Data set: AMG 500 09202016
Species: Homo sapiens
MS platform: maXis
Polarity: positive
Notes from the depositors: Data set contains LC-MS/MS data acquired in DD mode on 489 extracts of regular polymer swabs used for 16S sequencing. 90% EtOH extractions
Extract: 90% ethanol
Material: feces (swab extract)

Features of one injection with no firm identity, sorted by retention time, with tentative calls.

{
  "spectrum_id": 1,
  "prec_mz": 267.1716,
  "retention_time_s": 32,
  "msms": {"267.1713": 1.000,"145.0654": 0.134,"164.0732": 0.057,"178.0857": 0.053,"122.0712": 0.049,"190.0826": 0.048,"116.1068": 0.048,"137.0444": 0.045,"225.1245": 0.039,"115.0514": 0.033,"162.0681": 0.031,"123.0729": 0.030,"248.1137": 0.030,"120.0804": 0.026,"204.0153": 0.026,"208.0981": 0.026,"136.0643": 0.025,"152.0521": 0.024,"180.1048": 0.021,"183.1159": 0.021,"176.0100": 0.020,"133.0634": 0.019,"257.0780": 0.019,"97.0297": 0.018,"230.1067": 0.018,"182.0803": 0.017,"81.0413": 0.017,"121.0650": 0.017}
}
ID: Mass differences fit C3H6 to 225.1245, C3H9N to 208.0981. Small ions: 120.0804 C8H10N+, 116.1068 C6H14NO+. Often a marker: 120.0804 (phenylalanine immonium); isomers are possible. No formula scored well. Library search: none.

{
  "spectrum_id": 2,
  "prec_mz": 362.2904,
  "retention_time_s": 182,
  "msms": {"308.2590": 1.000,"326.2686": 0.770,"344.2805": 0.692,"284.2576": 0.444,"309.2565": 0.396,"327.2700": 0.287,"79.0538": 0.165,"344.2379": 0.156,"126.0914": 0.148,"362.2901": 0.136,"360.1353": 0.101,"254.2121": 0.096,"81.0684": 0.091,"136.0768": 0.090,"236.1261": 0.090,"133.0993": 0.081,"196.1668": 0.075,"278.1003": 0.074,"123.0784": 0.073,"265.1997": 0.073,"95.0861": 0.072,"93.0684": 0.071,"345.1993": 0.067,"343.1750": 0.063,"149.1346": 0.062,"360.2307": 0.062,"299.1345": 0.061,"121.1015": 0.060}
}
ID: Best ion formula, uncertain: C19H40NO5+.

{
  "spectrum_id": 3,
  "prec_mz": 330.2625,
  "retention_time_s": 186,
  "msms": {"144.1375": [1.000, "C8H18NO+"],"202.1429": [0.502, "C10H20NO3+"],"277.2169": 0.398,"330.2638": [0.350, "C18H36NO4+ precursor"],"81.0691": [0.340, "C6H9+"],"95.0853": [0.233, "C7H11+"],"312.2524": [0.228, "C18H34NO3+ (H2O lost)"],"109.1010": [0.199, "C8H13+"],"184.1350": 0.180,"295.2276": 0.150,"79.0538": [0.127, "C6H7+"],"93.0702": [0.122, "C7H9+"],"121.1000": [0.120, "C9H13+"],"133.1001": [0.111, "C10H13+"],"145.1415": 0.111,"119.0873": 0.096,"173.1382": 0.094,"126.1286": 0.091,"257.1983": 0.089,"159.1163": [0.088, "C12H15+"],"105.0671": 0.085,"123.1167": [0.084, "C9H15+"],"203.1454": 0.078,"328.2124": 0.075,"137.1315": [0.071, "C10H17+"],"200.1483": 0.071,"293.2146": 0.071,"311.1586": 0.070}
}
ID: The ion is C18H36NO4+. A better scan would help confirm this.

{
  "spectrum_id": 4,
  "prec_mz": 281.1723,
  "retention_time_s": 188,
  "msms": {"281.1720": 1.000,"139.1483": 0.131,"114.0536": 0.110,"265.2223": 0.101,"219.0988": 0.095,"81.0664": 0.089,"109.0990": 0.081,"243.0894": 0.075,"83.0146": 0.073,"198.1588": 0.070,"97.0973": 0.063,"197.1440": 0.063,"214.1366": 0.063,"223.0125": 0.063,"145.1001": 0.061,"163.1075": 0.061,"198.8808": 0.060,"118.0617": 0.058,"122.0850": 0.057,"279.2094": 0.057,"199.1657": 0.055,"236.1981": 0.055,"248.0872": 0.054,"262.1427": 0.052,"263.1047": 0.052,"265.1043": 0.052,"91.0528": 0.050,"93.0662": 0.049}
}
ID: Best ion formula, uncertain: C14H26NaO4+.

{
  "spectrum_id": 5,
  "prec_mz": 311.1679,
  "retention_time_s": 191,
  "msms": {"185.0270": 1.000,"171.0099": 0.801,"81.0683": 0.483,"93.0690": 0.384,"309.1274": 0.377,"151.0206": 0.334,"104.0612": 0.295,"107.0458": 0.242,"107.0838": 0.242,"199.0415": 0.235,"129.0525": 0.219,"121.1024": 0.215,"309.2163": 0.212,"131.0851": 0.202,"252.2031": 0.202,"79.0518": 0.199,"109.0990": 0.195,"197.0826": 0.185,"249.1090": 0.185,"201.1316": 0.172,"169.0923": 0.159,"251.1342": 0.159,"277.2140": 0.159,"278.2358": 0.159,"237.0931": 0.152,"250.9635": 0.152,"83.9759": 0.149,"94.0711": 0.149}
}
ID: Small ions: 131.0851 C10H11+, 93.0690 C7H9+. No formula scored well. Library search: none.

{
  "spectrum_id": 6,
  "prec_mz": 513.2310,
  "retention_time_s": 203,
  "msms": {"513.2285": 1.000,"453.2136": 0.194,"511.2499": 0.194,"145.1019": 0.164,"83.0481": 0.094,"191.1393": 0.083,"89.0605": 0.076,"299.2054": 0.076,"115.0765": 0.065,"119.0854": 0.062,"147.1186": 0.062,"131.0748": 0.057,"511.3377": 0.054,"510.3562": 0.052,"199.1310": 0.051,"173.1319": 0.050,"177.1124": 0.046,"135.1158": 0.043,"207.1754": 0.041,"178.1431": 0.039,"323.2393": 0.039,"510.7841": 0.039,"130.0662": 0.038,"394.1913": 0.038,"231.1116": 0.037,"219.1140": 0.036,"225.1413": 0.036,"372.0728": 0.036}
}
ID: Small ions: 173.1319 C13H17+, 135.1158 C10H15+, 119.0854 C9H11+. No formula scored well. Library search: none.

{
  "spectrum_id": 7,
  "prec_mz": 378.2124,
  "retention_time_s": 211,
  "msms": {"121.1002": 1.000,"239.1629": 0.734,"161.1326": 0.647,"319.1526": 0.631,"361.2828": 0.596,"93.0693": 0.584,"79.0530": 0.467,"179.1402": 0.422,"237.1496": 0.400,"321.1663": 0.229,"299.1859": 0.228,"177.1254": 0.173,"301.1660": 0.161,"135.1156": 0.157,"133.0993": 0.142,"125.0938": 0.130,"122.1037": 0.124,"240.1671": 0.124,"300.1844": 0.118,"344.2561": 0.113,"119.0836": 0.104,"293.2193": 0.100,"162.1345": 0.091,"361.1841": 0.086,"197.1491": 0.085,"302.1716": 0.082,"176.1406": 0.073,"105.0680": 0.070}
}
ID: The ion is C17H32NO8+. A better scan would help confirm this.

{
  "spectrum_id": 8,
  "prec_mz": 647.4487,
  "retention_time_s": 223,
  "msms": {"335.2190": 1.000,"336.2215": 0.151,"337.2325": [0.110, "C18H34NaO4+"],"333.2052": [0.065, "C20H29O4+"],"333.1680": 0.021}
}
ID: Best ion formula, uncertain: C36H64NaO8+.

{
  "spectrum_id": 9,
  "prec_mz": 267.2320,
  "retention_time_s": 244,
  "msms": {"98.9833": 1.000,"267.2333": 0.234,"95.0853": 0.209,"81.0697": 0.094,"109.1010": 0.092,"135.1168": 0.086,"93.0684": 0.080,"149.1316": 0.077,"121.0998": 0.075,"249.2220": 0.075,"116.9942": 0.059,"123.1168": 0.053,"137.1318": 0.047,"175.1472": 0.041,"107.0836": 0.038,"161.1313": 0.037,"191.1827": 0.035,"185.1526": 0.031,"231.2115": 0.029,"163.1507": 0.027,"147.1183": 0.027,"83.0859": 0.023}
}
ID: Best ion formula, uncertain: C17H31O2+. Some main peaks are unassigned, so the spectrum may be mixed.

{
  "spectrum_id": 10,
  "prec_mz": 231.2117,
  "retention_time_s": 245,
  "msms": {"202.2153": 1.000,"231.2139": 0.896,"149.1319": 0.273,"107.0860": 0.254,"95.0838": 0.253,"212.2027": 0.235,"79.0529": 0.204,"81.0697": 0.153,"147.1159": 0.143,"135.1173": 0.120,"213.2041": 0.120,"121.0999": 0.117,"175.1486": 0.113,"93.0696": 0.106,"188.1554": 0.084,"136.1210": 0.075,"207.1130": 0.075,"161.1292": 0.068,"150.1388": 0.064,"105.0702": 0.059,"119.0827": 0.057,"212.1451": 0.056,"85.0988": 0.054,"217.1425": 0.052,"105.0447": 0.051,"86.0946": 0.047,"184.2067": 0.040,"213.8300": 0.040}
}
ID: Mass differences fit C4H8 to 175.1486. Small ions: 149.1319 C11H17+, 147.1159 C11H15+, 93.0696 C7H9+, 81.0697 C6H9+. No formula scored well. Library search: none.

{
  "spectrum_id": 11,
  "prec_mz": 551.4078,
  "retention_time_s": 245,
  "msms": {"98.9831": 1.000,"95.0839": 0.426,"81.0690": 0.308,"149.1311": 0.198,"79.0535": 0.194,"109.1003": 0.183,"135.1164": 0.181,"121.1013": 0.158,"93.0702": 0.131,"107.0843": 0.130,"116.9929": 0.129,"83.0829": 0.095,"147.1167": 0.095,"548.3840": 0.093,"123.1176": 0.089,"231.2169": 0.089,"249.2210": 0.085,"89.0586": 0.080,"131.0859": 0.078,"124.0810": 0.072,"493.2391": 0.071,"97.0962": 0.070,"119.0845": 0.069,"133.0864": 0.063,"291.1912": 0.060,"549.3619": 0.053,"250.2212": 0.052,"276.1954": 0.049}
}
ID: Small ions: 147.1167 C11H15+, 135.1164 C10H15+, 121.1013 C9H13+, 119.0845 C9H11+, 109.1003 C8H13+, 81.0690 C6H9+, 79.0535 C6H7+. No formula scored well. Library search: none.

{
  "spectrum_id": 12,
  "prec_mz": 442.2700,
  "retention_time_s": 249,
  "msms": {"238.1794": [1.000, "C14H24NO2+"],"125.0954": [0.952, "C8H13O+"],"210.1834": [0.703, "C13H24NO+"],"159.0927": 0.322,"86.0958": [0.272, "C5H12N+"],"442.2720": [0.247, "C25H36N3O4+ precursor"],"440.3161": 0.216,"414.2774": 0.214,"322.2736": 0.208,"89.0584": 0.177,"130.0634": 0.138,"188.0703": [0.133, "C11H10NO2+"],"133.0843": 0.127,"440.2469": 0.115,"149.0950": [0.113, "C10H13O+"],"205.0980": 0.113,"131.0847": [0.111, "C10H11+"],"155.0109": 0.108,"228.1920": 0.108,"145.1030": 0.097,"244.2213": 0.095,"239.1781": [0.092, "C18H23+"],"134.0869": 0.090,"310.1830": 0.087,"355.6933": 0.087,"439.3644": 0.087,"109.1021": 0.081,"160.1313": 0.081}
}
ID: Likely formula C25H35N3O4 ([M+H]+, ion C25H36N3O4+).

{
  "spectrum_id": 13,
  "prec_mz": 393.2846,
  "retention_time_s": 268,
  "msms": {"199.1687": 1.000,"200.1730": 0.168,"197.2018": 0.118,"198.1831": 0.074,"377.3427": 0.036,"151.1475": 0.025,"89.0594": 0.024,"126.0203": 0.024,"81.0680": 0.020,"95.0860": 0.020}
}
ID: Ranked ion formulas (unconfirmed): C21H37N4O3+ (score 0.43, explains 50%); C20H41O7+ (score 0.26, explains 35%). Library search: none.

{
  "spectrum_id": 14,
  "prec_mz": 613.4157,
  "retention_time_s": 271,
  "msms": {"199.1689": [1.000, "C12H23O2+"],"133.0850": [0.142, "C6H13O3+"],"89.0590": [0.111, "C4H9O2+"],"200.1732": 0.098,"177.1120": [0.041, "C8H17O4+"]}
}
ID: [M+H]+ of C30H60O12; best candidate, uncertain: CCCCCCCCCC(=O)OCCOCCOCCOCCOCCOCCOCCOCCOCCOCCO. Likely class: Fatty Acyls.
Chance of each structure for C30H60O12 [M+H]+: 0.70 CCCCCCCCCC(=O)OCCOCCOCCOCCOCCOCCOCCOCCOCCOCCO; 0.30 other

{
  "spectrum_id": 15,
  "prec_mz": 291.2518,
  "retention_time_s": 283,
  "msms": {"151.0948": 1.000,"89.0584": 0.998,"85.1000": [0.494, "C6H13+"],"271.2788": 0.158,"133.0847": 0.154,"137.0581": 0.102,"81.0690": [0.098, "C6H9+"],"289.2985": 0.093,"79.0562": 0.081,"152.0981": 0.079,"109.1023": 0.053,"107.0695": [0.052, "C4H11O3+"],"164.1427": 0.052,"148.1134": 0.051,"161.0969": 0.050,"95.0829": 0.048,"247.2120": 0.048,"289.2190": 0.047,"121.0956": 0.046,"119.0853": [0.043, "C9H11+"],"90.0608": 0.042,"141.1596": 0.042,"202.1091": 0.042,"106.0457": 0.038,"204.1391": 0.037,"222.1524": 0.036,"151.8861": 0.031,"99.1149": 0.029}
}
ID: Likely formula C16H34O4 ([M+H]+, ion C16H35O4+). Likely class: Organooxygen compounds. A better scan would help confirm this.
Chance of each structure for C16H34O4 [M+H]+: 0.44 2-[2-(2-decoxyethoxy)ethoxy]ethanol, CCCCCCCCCCOCCOCCOCCO; 0.03 2-[2-[2-(3-methylnonoxy)ethoxy]ethoxy]ethanol, CCCCCCC(C)CCOCCOCCOCCO; 0.53 other

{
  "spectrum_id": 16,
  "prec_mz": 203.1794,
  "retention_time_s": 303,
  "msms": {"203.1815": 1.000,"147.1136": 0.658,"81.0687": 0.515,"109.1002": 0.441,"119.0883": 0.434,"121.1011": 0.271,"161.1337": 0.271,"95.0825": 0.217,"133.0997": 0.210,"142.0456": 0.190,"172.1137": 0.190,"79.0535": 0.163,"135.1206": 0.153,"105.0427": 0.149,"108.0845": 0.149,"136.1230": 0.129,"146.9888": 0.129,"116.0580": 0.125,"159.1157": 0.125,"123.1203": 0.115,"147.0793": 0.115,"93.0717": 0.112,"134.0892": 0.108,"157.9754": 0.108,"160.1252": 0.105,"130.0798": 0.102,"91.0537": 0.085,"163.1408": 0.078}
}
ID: Small ions: 159.1157 C12H15+, 121.1011 C9H13+, 109.1002 C8H13+, 91.0537 C7H7+, 79.0535 C6H7+. No formula scored well. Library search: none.

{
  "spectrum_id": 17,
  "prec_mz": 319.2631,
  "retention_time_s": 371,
  "msms": {"85.0271": [1.000, "C4H5O2+"],"81.0697": [0.755, "C6H9+"],"135.1150": 0.581,"95.0842": [0.508, "C7H11+"],"105.0690": [0.346, "C8H9+"],"319.2655": [0.340, "C21H35O2+ precursor"],"113.0588": [0.333, "C6H9O2+"],"107.0854": [0.298, "C8H11+"],"83.0860": [0.289, "C6H11+"],"145.1010": [0.254, "C11H13+"],"93.0695": [0.244, "C7H9+"],"283.2486": 0.244,"133.0974": 0.229,"79.0525": 0.225,"109.1044": 0.225,"161.1317": [0.209, "C12H17+"],"97.0615": 0.200,"147.1148": 0.200,"107.0445": 0.197,"302.2595": [0.194, "C21H34O+•"],"123.1164": [0.187, "C9H15+"],"217.1973": 0.187,"149.1295": 0.184,"173.1355": 0.184,"187.1420": 0.184,"82.0739": 0.168,"165.1610": 0.168,"149.0937": 0.165}
}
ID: The ion is C21H35O2+. A better scan would help confirm this.
Chance of each structure for C21H34O2 [M+H]+: 0.30 3alpha-hydroxy-5alpha-pregnan-20-one, CC(=O)C1CCC2C3CCC4CC(O)CCC4(C)C3CCC12C; 0.12 COC1CCC2C3CCC4CC(=O)C(C)CC4(C)C3CCC12C; 0.07 5alpha-pregnan-20beta-ol-3-one, CC(O)C1CCC2C3CCC4CC(=O)CCC4(C)C3CCC12C; 0.05 Methasterone, CC1CC2(C)C(CCC3C2CCC2(C)C3CCC2(C)O)CC1=O; 0.46 other

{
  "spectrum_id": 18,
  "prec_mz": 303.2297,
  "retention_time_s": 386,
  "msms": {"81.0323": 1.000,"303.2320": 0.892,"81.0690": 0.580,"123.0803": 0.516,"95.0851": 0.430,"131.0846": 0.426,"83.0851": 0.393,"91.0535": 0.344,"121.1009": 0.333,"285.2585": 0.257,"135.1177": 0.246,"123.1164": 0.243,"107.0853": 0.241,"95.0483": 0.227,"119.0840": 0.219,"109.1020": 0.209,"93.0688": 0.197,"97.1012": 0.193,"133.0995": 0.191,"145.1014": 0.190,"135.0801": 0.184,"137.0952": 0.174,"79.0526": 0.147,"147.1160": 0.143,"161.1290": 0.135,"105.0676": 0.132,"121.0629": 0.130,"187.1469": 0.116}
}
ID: Small ions: 147.1160 C11H15+, 137.0952 C9H13O+, 135.0801 C9H11O+, 131.0846 C10H11+, 123.1164 C9H15+, 123.0803 C8H11O+, 121.1009 C9H13+, 107.0853 C8H11+, 97.1012 C7H13+, 95.0851 C7H11+, 93.0688 C7H9+, 91.0535 C7H7+, 83.0851 C6H11+, 81.0690 C6H9+. Often a marker: 91.0535 (benzyl or tropylium); isomers are possible. No formula scored well. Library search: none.

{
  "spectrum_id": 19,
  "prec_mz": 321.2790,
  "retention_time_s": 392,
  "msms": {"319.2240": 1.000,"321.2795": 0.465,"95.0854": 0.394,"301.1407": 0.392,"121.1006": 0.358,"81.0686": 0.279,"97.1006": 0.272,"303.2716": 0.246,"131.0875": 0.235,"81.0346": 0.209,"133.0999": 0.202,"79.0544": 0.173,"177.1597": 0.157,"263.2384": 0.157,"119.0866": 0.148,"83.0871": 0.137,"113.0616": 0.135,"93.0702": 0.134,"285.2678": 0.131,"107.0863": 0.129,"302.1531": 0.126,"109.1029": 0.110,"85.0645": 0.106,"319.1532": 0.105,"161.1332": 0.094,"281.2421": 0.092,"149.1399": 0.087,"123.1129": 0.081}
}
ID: The ion is C21H37O2+.
